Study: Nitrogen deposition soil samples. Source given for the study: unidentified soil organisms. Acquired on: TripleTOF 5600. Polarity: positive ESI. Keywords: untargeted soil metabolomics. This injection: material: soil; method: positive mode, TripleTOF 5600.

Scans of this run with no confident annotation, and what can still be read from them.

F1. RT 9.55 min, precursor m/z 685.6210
384.327:320[C26H42NO+] 385.323:66[C25H41N2O+] 386.341:619[C26H44NO+] 401.353:211[C26H45N2O+] 403.362:195 649.544:64 649.638:64 667.533:62 667.610:999[C44H79N2O2+] 685.631:222[C44H81N2O3+ (precursor)]
What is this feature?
Likely formula C44H80N2O3 ([M+H]+, ion C44H81N2O3+). Class: Fatty Acyls.
Candidates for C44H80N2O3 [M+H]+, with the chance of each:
CCCCCCCCCCCCCCCCCC(=O)NCc1cccc(CNC(=O)CCCCCCCCCCC(O)CCCCCC)c1, p=23%
CCCCCCCCCCCCCCCCCC(=O)NCc1cccc(CNC(=O)CCCCCCCCCCCCCCCCCO)c1 (in silico), p=3%
something else, p=74%

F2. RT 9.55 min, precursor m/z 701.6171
355.299:69[C25H39O+] 384.324:496[C26H42NO+] 401.351:423[C26H45N2O+] 665.593:999[C44H77N2O2+] 666.588:74 683.605:236[C44H79N2O3+] 701.614:349[C44H81N2O4+ (precursor)]
Best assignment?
[M+H]+ of C44H80N2O4; a weak lead is CCCCCCC(O)CCCCCCCCCCC(=O)NCc1cccc(CNC(=O)CCCCCCCCCCC(O)CCCCCC)c1 or something close to it. Class: Fatty Acyls.
Candidates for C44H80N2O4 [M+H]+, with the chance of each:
CCCCCCC(O)CCCCCCCCCCC(=O)NCc1cccc(CNC(=O)CCCCCCCCCCC(O)CCCCCC)c1, p=55%
CCCCCCC(O)CCCCCCCCCCC(=O)NCc1ccc(CNC(=O)CCCCCCCCCCC(O)CCCCCC)cc1, p=5%
something else, p=40%

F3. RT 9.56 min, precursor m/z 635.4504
117.035:54[C8H5O+] 145.028:181[C9H5O2+] 177.055:999[C10H9O3+] 423.367:57 617.435:555[C37H61O7+] 635.451:167[C37H63O8+ (precursor)]
What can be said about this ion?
[M+H]+ of C37H62O8; a weak lead is COc1cc(C=CC(=O)OCCCCCCCCCCCCCCCCCCCCCCCC(=O)OCC(O)CO)ccc1O or something close to it. Class: Cinnamic acids and derivatives.
Candidates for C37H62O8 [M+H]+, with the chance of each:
COc1cc(C=CC(=O)OCCCCCCCCCCCCCCCCCCCCCCCC(=O)OCC(O)CO)ccc1O, p=36%
COc1cc(C=CC(=O)OCC(O)COC(=O)CCCCCCCCCCCCCCCCCCCCCCCO)ccc1O (in silico), p=4%
something else, p=60%

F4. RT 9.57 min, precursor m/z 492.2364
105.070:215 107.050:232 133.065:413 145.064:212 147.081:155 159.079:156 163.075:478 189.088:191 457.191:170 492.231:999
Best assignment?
Low-mass fragments fit 105.070 C8H9+. No formula scored well. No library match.

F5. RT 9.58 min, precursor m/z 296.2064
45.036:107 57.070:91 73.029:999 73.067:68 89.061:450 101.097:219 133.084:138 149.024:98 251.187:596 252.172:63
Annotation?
Low-mass fragments fit 101.097 C6H13O+, 73.029 C3H5O2+, 57.070 C4H9+. No formula scored well. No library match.

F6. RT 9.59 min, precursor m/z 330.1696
91.054:230[C7H7+] 103.055:228[C8H7+] 105.070:999[C8H9+] 107.048:567[C7H7O+] 121.065:531[C8H9O+] 133.065:860[C9H9O+] 145.064:331[C10H9O+] 147.079:353[C10H11O+] 163.074:573 189.092:294[C12H13O2+]
Annotation?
[M+NH4]+ of C19H20O4; a weak lead is c1cc(OCC2CO2)ccc1Cc1ccc(OCC2CO2)cc1 or something close to it. Class: Benzene and substituted derivatives.
Candidates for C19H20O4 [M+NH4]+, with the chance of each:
c1cc(OCC2CO2)ccc1Cc1ccc(OCC2CO2)cc1, p=30%
c1ccc(OCC2CO2)c(Cc2ccccc2OCC2CO2)c1, p=12%
c1ccc(OCC2CO2)c(Cc2ccc(OCC3CO3)cc2)c1, p=7%
something else, p=51%

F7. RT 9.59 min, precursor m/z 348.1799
77.040:61[C6H5+] 103.052:70 105.071:438[C8H9+] 107.050:245[C7H7O+] 121.062:169 131.089:70 133.065:999[C9H9O+] 147.080:140[C10H11O+] 163.073:420 207.104:133
What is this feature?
Likely formula C19H22O5 ([M+NH4]+, ion C19H26NO5+).
Candidates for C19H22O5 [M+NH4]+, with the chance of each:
OCC(O)COc1ccc(Cc2ccc(OCC3CO3)cc2)cc1, p=14%
OCC(O)COc1ccccc1Cc1ccccc1OCC1CO1, p=6%
OCC(O)COc1ccccc1Cc1ccc(OCC2CO2)cc1, p=5%
something else, p=75%

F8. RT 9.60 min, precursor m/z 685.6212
105.071:43[C8H9+] 384.329:253[C26H42NO+] 386.343:463[C26H44NO+] 401.348:190 402.352:40 403.367:188[C26H47N2O+] 667.611:999[C44H79N2O2+] 685.614:199
What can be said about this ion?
Likely formula C44H80N2O3 ([M+H]+, ion C44H81N2O3+). Class: Fatty Acyls.
Candidates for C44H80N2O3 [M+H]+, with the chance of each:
CCCCCCCCCCCCCCCCCC(=O)NCc1cccc(CNC(=O)CCCCCCCCCCC(O)CCCCCC)c1, p=23%
CCCCCCCCCCCCCCCCCC(=O)NCc1cccc(CNC(=O)CCCCCCCCCCCCCCCCCO)c1 (in silico), p=3%
something else, p=74%

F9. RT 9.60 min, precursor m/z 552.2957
105.071:323[C8H9+] 107.051:811[C7H7O+] 133.064:933[C9H9O+] 145.068:629 147.082:746[C10H11O+] 163.074:999[C10H11O2+] 189.093:377 307.128:414 325.139:615 552.298:985[C32H42NO7+ (precursor)]
Best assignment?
Best ion formula, uncertain: C32H42NO7+.

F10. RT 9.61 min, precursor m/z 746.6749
384.326:349[C26H42NO+] 401.352:294[C26H45N2O+] 665.594:999[C44H77N2O2+] 683.574:51 683.603:99[C44H79N2O3+] 683.630:69 693.626:190[C46H81N2O2+] 701.615:489[C44H81N2O4+] 723.596:595 729.655:74[C46H85N2O4+]
Identity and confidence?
Best ion formula, uncertain: C46H88N3O4+. Another ion of the same compound would help confirm this.

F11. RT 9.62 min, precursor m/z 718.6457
384.326:415[C26H42NO+] 401.351:340[C26H45N2O+] 665.595:999[C44H77N2O2+] 683.605:220[C44H79N2O3+] 701.616:469[C44H81N2O4+]
Which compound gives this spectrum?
Likely formula C44H80N2O4 ([M+NH4]+, ion C44H84N3O4+).
Candidates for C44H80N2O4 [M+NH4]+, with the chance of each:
CCCCCCC(O)CCCCCCCCCCC(=O)NCc1cccc(CNC(=O)CCCCCCCCCCC(O)CCCCCC)c1, p=30%
CCCCCCC(O)CCCCCCCCCCC(=O)NCc1ccc(CNC(=O)CCCCCCCCCCC(O)CCCCCC)cc1, p=8%
something else, p=62%

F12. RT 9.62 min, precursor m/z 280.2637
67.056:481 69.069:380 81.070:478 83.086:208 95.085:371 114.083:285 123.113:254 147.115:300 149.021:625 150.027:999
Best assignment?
Ion formula C18H34NO+; adduct and structure open. This scan alone may not settle the call. Some main peaks are unassigned, so the spectrum may be mixed.

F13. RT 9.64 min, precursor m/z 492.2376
105.071:331[C8H9+] 107.048:330[C7H7O+] 133.065:443[C9H9O+] 145.067:390 147.081:168[C10H11O+] 159.080:146[C11H11O+] 163.075:679[C10H11O2+] 207.100:140[C12H15O3+] 325.145:276[C20H21O4+] 492.234:999[C29H34NO6+ (precursor)]
What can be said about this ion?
Likely formula C29H30O6 ([M+NH4]+, ion C29H34NO6+).
Candidates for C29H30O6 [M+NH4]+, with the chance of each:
c1ccc(OCC2CO2)c(Cc2cccc(Cc3ccccc3OCC3CO3)c2OCC2CO2)c1, p=9%
CC(c1ccc(OCC2CO2)cc1)(c1ccc(OCC2CO2)cc1)c1ccc(OCC2CO2)cc1, p=6%
c1cc(OCC2CO2)ccc1Cc1ccc(Cc2ccc(OCC3CO3)cc2)c(OCC2CO2)c1, p=4%
something else, p=81%

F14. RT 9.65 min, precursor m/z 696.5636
86.097:207[C5H12N+] 245.186:358[C12H25N2O3+] 407.365:88[C25H47N2O2+] 415.354:280 435.360:356[C26H47N2O3+] 453.372:109[C26H49N2O4+] 566.445:350 678.576:108 679.534:999[C38H71N4O6+] 696.566:219[C38H74N5O6+ (precursor)]
What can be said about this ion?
Best ion formula, uncertain: C38H74N5O6+.
Candidates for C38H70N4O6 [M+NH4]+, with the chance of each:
CCCCCCCCCCCC1CC(=O)NC(CC(C)C)C(=O)NC(CC(C)C)C(=O)NC(CC(C)C)C(=O)NC(CC(C)C)C(=O)O1 (in silico), p=11%
something else, p=89%

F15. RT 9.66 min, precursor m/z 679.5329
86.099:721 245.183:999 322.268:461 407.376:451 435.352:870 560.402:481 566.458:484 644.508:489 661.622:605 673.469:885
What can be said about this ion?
Best ion formula, uncertain: C38H71N4O6+. This scan alone may not settle the call.

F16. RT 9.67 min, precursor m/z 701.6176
355.299:75[C25H39O+] 384.324:546[C26H42NO+] 401.350:445[C26H45N2O+] 665.592:999[C44H77N2O2+] 666.598:44 683.605:232[C44H79N2O3+] 701.614:320[C44H81N2O4+ (precursor)]
Identity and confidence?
[M+H]+ of C44H80N2O4; a weak lead is CCCCCCC(O)CCCCCCCCCCC(=O)NCc1cccc(CNC(=O)CCCCCCCCCCC(O)CCCCCC)c1 or something close to it. Class: Fatty Acyls.
Candidates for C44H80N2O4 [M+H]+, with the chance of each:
CCCCCCC(O)CCCCCCCCCCC(=O)NCc1cccc(CNC(=O)CCCCCCCCCCC(O)CCCCCC)c1, p=55%
CCCCCCC(O)CCCCCCCCCCC(=O)NCc1ccc(CNC(=O)CCCCCCCCCCC(O)CCCCCC)cc1, p=5%
something else, p=40%

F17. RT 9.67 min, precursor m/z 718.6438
355.297:53 384.323:447 401.349:355 665.590:999 683.601:224 701.612:428[C44H81N2O4+]
Identity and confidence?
Likely formula C44H80N2O4 ([M+NH4]+, ion C44H84N3O4+).
Candidates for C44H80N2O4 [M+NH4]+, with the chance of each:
CCCCCCC(O)CCCCCCCCCCC(=O)NCc1cccc(CNC(=O)CCCCCCCCCCC(O)CCCCCC)c1, p=30%
CCCCCCC(O)CCCCCCCCCCC(=O)NCc1ccc(CNC(=O)CCCCCCCCCCC(O)CCCCCC)cc1, p=8%
something else, p=62%

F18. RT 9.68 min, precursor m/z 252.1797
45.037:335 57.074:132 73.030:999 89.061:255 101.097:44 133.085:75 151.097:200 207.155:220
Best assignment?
Ion formula C11H26NO5+; adduct and structure open. Another ion of the same compound would help confirm this. Some main peaks are unassigned, so the spectrum may be mixed.

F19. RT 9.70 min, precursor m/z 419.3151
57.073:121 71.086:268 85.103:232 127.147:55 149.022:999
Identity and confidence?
Formula candidates: C26H43O4+ (score 0.63, explains 61%). The first would be C26H42O4 as [M+H]+. Assuming C26H43O4+: main product ions: 149.022 C8H5O3+, 127.147 C9H19+, 71.086 C5H11+. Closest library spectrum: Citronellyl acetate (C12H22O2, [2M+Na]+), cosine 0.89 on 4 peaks; too weak to name it.

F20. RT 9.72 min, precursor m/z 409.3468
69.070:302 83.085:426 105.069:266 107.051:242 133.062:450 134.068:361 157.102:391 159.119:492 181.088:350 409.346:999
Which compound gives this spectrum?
Best ion formula, uncertain: C29H45O+. Possibly formed in the source.

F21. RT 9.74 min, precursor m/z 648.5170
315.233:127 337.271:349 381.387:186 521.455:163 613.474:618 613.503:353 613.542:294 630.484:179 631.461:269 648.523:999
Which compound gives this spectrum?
Best ion formula, uncertain: C39H70NO6+. This scan alone may not settle the call.

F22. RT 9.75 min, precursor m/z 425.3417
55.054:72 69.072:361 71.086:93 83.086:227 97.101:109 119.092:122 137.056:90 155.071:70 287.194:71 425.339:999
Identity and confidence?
Ion formula C29H45O2+; adduct and structure open. This scan alone may not settle the call.

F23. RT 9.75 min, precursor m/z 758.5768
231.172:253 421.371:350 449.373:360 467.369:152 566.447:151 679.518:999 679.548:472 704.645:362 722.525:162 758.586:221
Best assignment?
No formula scored well. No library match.

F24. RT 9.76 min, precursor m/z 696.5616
86.098:174 231.171:448[C11H23N2O3+] 344.256:79 421.380:210[C26H49N2O2+] 449.375:460[C27H49N2O3+] 467.387:108[C27H51N2O4+] 566.452:219 580.463:112 651.531:69 679.533:999[C38H71N4O6+]
What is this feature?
Likely formula C38H70N4O6 ([M+NH4]+, ion C38H74N5O6+).

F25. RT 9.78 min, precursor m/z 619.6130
97.102:71[C7H13+] 135.116:69[C10H15+] 149.133:67[C11H17+] 247.240:94 265.252:147[C18H33O+] 282.278:638[C18H36NO+] 303.301:64[C17H39N2O2+] 321.310:194 338.339:999[C22H44NO+] 601.513:71
What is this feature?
Likely formula C40H78N2O2 ([M+H]+, ion C40H79N2O2+).

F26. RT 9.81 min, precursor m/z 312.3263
41.042:39 43.057:63 57.072:81 69.071:36 71.087:48 74.061:68[C3H8NO+] 88.076:247[C4H10NO+] 102.091:170[C5H12NO+] 116.107:62[C6H14NO+] 312.323:999[C20H42NO+ (precursor)]
What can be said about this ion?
[M+H]+ of C20H41NO; a weak lead is Icosanamide, CCCCCCCCCCCCCCCCCCCC(N)=O or something close to it. Class: Fatty Acyls.
Candidates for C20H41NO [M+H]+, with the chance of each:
Icosanamide, CCCCCCCCCCCCCCCCCCCC(N)=O, p=35%
something else, p=65%

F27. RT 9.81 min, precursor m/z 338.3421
69.072:493 81.071:298[C6H9+] 83.086:490[C6H11+] 95.086:315[C7H11+] 97.102:395[C7H13+] 121.102:225[C9H13+] 135.117:262[C10H15+] 303.305:421[C22H39+] 321.314:510[C22H41O+] 338.341:999[C22H44NO+ (precursor)]
Identity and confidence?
Tentatively the lipid FA 22:1 amide (C22H43NO, [M+H]+).

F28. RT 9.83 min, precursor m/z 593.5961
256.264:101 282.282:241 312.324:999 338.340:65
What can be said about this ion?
Formula candidates: C38H77N2O2+ (score 0.69, explains 58%). The first would be C38H76N2O2 as [M+H]+. Assuming C38H77N2O2+: assigned ions: 338.340 C22H44NO+, 312.324 C20H42NO+, 256.264 C16H34NO+. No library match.

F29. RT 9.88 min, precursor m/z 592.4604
258.240:193 334.244:720 352.254:193[C17H38NO4S+] 395.365:664[C29H47+] 429.373:178 557.434:203 574.378:165 574.452:844[C32H64NO5S+] 575.307:185 592.460:999[C32H66NO6S+ (precursor)]
Which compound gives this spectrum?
Best ion formula, uncertain: C32H66NO6S+.
Candidates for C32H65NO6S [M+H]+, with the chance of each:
CC(C)CCCCCCCCCCCC(O)C(CS(=O)(=O)O)NC(=O)C(O)CCCCCCCCCCC(C)C, p=20%
CCCCCCCCCCCCCCC(O)C(CS(=O)(=O)O)NC(=O)C(O)CCCCCCCCCCCCC, p=15%
something else, p=65%

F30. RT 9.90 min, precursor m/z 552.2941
107.051:350 133.066:691[C9H9O+] 145.066:337[C10H9O+] 159.078:331 163.075:999[C10H11O2+] 249.084:184 265.125:190 295.128:417 307.130:204[C20H19O3+] 325.129:228[C16H21O7+]
What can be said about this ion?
Best ion formula, uncertain: C32H42NO7+.
